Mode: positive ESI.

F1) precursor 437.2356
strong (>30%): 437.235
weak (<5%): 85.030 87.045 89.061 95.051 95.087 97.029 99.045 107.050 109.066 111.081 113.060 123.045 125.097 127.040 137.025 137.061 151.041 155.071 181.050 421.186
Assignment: The ion is C18H38NaO10+. This ion alone may not settle the call. RT = 2.3 min

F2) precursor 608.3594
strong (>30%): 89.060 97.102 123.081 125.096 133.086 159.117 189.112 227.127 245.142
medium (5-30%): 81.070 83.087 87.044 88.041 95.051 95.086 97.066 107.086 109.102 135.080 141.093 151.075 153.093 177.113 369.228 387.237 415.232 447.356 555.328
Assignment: Fragments with one fitting formula: 159.117 C12H15+, 125.096 C8H13O+, 123.081 C8H11O+, 107.086 C8H11+, 97.102 C7H13+, 95.086 C7H11+, 89.060 C4H9O2+, 87.044 C4H7O2+, 81.070 C6H9+. Often a marker: 89.060 (polyethylene glycol unit); isomers are possible. Ranked ion formulas (unconfirmed): C33H54NO7S+ 0.26. RT = 4.3 min

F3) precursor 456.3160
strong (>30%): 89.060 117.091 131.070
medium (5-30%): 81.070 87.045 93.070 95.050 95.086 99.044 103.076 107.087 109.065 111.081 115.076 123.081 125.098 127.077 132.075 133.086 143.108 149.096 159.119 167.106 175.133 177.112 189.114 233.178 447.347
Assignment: Fragments with one fitting formula: 131.070 C6H11O3+, 123.081 C8H11O+, 117.091 C6H13O2+, 115.076 C6H11O2+, 111.081 C7H11O+, 109.065 C7H9O+, 103.076 C5H11O2+, 99.044 C5H7O2+, 95.086 C7H11+, 95.050 C6H7O+, 93.070 C7H9+, 89.060 C4H9O2+, 87.045 C4H7O2+, 81.070 C6H9+. Often a marker: 89.060 (polyethylene glycol unit); isomers are possible. Ranked ion formulas (unconfirmed): C21H46NO9+ 0.47. RT = 3.7 min

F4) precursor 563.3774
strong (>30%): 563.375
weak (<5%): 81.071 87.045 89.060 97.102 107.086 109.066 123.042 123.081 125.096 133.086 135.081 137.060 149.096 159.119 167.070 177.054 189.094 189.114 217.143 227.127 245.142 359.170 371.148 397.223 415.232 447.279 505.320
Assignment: Tentatively PPG (9), CC(O)COC(C)COC(C)COC(C)COC(C)COC(C)COC(C)COC(C)COC(C)CO (C27H56O10, [M+Na]+). Class: Organooxygen compounds. This ion alone may not settle the call. RT = 4.4 min.
Annotated peaks: 81.071: C6H9+; 87.045: C4H7O2+; 89.060: C4H9O2+; 97.102: C7H13+; 107.086: C8H11+; 123.081: C8H11O+; 125.096: C8H13O+; 135.081: C9H11O+; 137.060: C8H9O2+; 149.096: C10H13O+; 167.070: C9H11O3+; 177.054: C10H9O3+; 217.143: C11H21O4+; 227.127: C12H19O4+; 563.375: C27H56NaO10+ precursor

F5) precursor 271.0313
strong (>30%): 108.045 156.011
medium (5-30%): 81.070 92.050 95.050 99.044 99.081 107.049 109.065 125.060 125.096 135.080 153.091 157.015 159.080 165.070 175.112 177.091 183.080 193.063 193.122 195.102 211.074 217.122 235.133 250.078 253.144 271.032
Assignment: Tentatively sulfamethizole, Cc1nnc(NS(=O)(=O)c2ccc(N)cc2)s1 (C9H10N4O2S2, [M+H]+). Class: Benzene and substituted derivatives. RT = 2.3 min.
Possible structures for C9H10N4O2S2 [M+H]+ (probability): sulfamethizole, Cc1nnc(NS(=O)(=O)c2ccc(N)cc2)s1, p=0.63; Cc1nsc(NS(=O)(=O)c2ccc(N)cc2)n1, p=0.05; none of these, p=0.32
Annotated peaks: 81.070: C6H9+; 92.050: C6H6N+; 95.050: C6H7O+; 99.044: C5H7O2+; 107.049: C7H7O+; 108.045: C6H6NO+; 109.065: C7H9O+; 125.060: C7H9O2+; 156.011: C6H6NO2S+; 271.032: C9H11N4O2S2+ precursor

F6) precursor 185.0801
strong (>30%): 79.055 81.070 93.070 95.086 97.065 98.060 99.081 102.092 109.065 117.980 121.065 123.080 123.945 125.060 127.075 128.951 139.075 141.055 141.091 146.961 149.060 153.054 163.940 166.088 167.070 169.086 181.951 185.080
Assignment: Ion C9H13O4+, likely [M+H]+ of C9H12O4; structure open. RT = 0.8 min.
Possible structures for C9H12O4 [M+H]+ (probability): Vanylglycol, COc1cc(C(O)CO)ccc1O, p=0.15; none of these, p=0.85
Annotated peaks: 79.055: C6H7+; 81.070: C6H9+; 93.070: C7H9+; 95.086: C7H11+; 97.065: C6H9O+; 99.081: C6H11O+; 109.065: C7H9O+; 121.065: C8H9O+; 123.080: C8H11O+; 125.060: C7H9O2+; 127.075: C7H11O2+; 139.075: C8H11O2+; 141.055: C7H9O3+; 141.091: C8H13O2+; 149.060: C9H9O2+; 153.054: C8H9O3+; 167.070: C9H11O3+; 185.080: C9H13O4+ precursor

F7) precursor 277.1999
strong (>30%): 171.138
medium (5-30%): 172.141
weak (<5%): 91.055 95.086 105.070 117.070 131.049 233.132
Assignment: Tentatively 2-[2-(2-hydroxyethoxy)ethoxy]ethyl octanoate, CCCCCCCC(=O)OCCOCCOCCO or a related isomer (C14H28O5, [M+H]+). RT = 4.3 min.
Possible structures for C14H28O5 [M+H]+ (probability): 2-[2-(2-hydroxyethoxy)ethoxy]ethyl octanoate, CCCCCCCC(=O)OCCOCCOCCO, p=0.41; 2-[2-(2-hydroxyethoxy)ethoxy]ethyl 2-ethylhexanoate, CCCCC(CC)C(=O)OCCOCCOCCO, p=0.04; none of these, p=0.55
Annotated peaks: 171.138: C10H19O2+

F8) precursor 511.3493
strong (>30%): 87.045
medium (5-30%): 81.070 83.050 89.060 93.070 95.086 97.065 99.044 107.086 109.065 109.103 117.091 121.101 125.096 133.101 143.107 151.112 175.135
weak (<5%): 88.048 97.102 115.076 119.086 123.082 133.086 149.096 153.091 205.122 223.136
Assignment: Fragments with one fitting formula: 151.112 C10H15O+, 143.107 C8H15O2+, 125.096 C8H13O+, 121.101 C9H13+, 117.091 C6H13O2+, 109.065 C7H9O+, 107.086 C8H11+, 99.044 C5H7O2+, 97.065 C6H9O+, 95.086 C7H11+, 93.070 C7H9+, 89.060 C4H9O2+, 87.045 C4H7O2+, 83.050 C5H7O+, 81.070 C6H9+. Ranked ion formulas (unconfirmed): C25H51O10+ 0.10. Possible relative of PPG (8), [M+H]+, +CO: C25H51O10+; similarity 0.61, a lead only. RT = 4.6 min

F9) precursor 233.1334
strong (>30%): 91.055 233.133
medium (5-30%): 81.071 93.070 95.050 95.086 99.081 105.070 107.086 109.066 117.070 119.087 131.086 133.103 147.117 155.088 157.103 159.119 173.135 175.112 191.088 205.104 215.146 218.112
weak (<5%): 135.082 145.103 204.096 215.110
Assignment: The ion is C18H17+. This scan alone may not settle the call. RT = 3.9 min

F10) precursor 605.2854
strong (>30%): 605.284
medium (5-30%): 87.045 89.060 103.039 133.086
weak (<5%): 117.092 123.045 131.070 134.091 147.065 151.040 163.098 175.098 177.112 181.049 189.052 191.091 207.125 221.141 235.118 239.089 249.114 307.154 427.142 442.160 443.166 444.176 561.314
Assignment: Fragments with one fitting formula: 131.070 C6H11O3+, 103.039 C4H7O3+, 89.060 C4H9O2+, 87.045 C4H7O2+. Often a marker: 89.060 (polyethylene glycol unit); isomers are possible. RT = 2.5 min

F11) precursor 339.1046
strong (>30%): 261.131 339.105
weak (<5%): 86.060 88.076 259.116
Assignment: Best ion formula, uncertain: C14H20NaO8+. This scan alone may not settle the call. Some main peaks are unassigned, so the spectrum may be mixed. RT = 0.6 min

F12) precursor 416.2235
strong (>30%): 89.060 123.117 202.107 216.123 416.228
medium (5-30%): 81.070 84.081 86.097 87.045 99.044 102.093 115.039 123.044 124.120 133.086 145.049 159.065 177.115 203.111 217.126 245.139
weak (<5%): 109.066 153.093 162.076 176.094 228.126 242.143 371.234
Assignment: Fragments with one fitting formula: 123.117 C9H15+, 123.044 C7H7O2+, 115.039 C5H7O3+, 99.044 C5H7O2+, 89.060 C4H9O2+, 87.045 C4H7O2+, 86.097 C5H12N+, 84.081 C5H10N+, 81.070 C6H9+. Often a marker: 89.060 (polyethylene glycol unit); isomers are possible. RT = 2.3 min

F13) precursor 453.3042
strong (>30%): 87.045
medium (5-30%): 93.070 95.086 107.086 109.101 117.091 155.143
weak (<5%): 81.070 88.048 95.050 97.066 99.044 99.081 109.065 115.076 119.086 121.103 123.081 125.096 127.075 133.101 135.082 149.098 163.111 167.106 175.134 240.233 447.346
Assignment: Ion C22H45O9+, likely [M+H]+ of C22H44O9; structure open. RT = 4.3 min.
Annotated peaks: 87.045: C4H7O2+; 93.070: C7H9+; 95.086: C7H11+; 99.044: C5H7O2+; 107.086: C8H11+; 109.065: C7H9O+; 109.101: C8H13+; 117.091: C6H13O2+; 123.081: C8H11O+; 125.096: C8H13O+; 155.143: C10H19O+; 175.134: C9H19O3+

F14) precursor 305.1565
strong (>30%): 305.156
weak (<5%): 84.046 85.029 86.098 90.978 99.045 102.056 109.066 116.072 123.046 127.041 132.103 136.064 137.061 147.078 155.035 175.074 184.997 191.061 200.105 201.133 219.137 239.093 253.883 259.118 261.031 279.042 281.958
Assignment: Fragments with one fitting formula: 102.056 C4H8NO2+. RT = 0.7 min

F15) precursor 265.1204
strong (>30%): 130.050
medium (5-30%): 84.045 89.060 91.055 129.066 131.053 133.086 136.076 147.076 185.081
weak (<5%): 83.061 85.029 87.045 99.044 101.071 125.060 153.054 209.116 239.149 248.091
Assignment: Ranked ion formulas (unconfirmed): C10H21N2O4S+ 0.79. If right, neutral C10H20N2O4S, [M+H]+. Assuming C10H21N2O4S+: fragment formulas: 185.081 C9H13O4+, 147.076 C5H11N2O3+, 136.076 C8H10NO+, 130.050 C5H8NO3+, 129.066 C5H9N2O2+, 91.055 C7H7+, 89.060 C4H9O2+, 84.045 C4H6NO+, 83.061 C4H7N2+. RT = 1.8 min

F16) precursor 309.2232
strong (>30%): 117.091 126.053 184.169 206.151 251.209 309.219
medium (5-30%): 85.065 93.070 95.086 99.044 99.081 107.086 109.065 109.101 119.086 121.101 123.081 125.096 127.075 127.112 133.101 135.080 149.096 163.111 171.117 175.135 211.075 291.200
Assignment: Fragments with one fitting formula: 127.112 C8H15O+, 125.096 C8H13O+, 123.081 C8H11O+, 121.101 C9H13+, 119.086 C9H11+, 109.101 C8H13+, 109.065 C7H9O+, 107.086 C8H11+, 99.081 C6H11O+, 99.044 C5H7O2+, 95.086 C7H11+, 93.070 C7H9+, 85.065 C5H9O+. RT = 2.9 min

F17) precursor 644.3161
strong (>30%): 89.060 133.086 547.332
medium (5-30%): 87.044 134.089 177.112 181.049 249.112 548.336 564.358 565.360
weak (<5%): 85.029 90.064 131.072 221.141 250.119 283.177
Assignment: Tentatively O=S(=O)(O)OCCOCCOCCOCCOCCOCCOCCOCCOCCOCCOCCOCCO (C24H50O16S, [M+NH4]+). RT = 2.3 min.
Possible structures for C24H50O16S [M+NH4]+ (probability): O=S(=O)(O)OCCOCCOCCOCCOCCOCCOCCOCCOCCOCCOCCOCCO, p=0.63; none of these, p=0.37
Annotated peaks: 87.044: C4H7O2+; 89.060: C4H9O2+; 177.112: C8H17O4+; 181.049: C9H9O4+; 249.112: C14H17O4+; 547.332: C24H51O13+

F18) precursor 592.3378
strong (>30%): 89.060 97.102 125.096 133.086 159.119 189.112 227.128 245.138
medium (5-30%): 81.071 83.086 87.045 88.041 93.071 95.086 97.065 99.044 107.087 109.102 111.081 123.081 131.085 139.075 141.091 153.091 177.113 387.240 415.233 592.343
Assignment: Fragments with one fitting formula: 131.085 C10H11+, 125.096 C8H13O+, 123.081 C8H11O+, 111.081 C7H11O+, 109.102 C8H13+, 99.044 C5H7O2+, 97.102 C7H13+, 97.065 C6H9O+, 95.086 C7H11+, 89.060 C4H9O2+, 87.045 C4H7O2+, 83.086 C6H11+, 81.071 C6H9+. Often a marker: 89.060 (polyethylene glycol unit); isomers are possible. RT = 4.2 min

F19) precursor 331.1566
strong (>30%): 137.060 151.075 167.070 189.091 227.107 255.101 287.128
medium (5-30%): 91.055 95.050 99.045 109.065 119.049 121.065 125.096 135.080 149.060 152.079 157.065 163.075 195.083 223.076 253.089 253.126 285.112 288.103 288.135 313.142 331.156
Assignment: Fragments with one fitting formula: 125.096 C8H13O+, 121.065 C8H9O+, 109.065 C7H9O+, 99.045 C5H7O2+, 95.050 C6H7O+, 91.055 C7H7+. RT = 3.1 min

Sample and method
Source given for the study: drinking fountain
Mass spectrometer: Q Exactive
Preparation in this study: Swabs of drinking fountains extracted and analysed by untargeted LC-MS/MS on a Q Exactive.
Setting: public drinking fountain
Material: drinking fountain swab
Data set: Wide MS Course Human Habitat Group 5
MassIVE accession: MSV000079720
